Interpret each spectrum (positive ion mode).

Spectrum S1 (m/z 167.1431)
93.0698 = 137 = C7H9+ (C4H10O lost)
95.0868 = 60
97.0662 = 44
105.0706 = 25
107.0844 = 190 = C8H11+ (C3H8O lost)
108.0879 = 43
109.1004 = 117 = C8H13+ (C3H6O lost)
121.1015 = 195 = C9H13+ (C2H6O lost)
123.1149 = 76
149.0603 = 33
149.1326 = 705 = C11H17+ (H2O lost)
150.0920 = 28
150.1395 = 99
167.1441 = 1000 = C11H19O+ precursor
Which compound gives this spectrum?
Ion formula C11H19O+; adduct and structure open. A better scan would help confirm this. Confidence 0.98. RT = 159 s.
Candidates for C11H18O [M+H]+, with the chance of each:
Nopol, CC1(C)C2CC=C(CCO)C1C2 (0.12)
other (0.88)

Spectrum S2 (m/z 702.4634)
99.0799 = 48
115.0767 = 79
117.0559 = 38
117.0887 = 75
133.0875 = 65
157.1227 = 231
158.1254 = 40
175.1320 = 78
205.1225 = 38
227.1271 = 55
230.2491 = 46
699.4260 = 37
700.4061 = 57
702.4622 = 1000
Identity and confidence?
Low-mass fragments fit 157.1227 C9H17O2+. No formula scored well. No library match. RT = 320 s

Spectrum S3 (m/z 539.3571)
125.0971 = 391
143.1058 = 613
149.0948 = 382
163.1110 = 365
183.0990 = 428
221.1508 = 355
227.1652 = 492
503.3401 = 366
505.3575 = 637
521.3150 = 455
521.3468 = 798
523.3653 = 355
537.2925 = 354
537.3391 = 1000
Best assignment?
Ion formula probably C30H51O8+. RT = 327 s

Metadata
Source given for the study: Homo sapiens
MS platform: maXis
Preparation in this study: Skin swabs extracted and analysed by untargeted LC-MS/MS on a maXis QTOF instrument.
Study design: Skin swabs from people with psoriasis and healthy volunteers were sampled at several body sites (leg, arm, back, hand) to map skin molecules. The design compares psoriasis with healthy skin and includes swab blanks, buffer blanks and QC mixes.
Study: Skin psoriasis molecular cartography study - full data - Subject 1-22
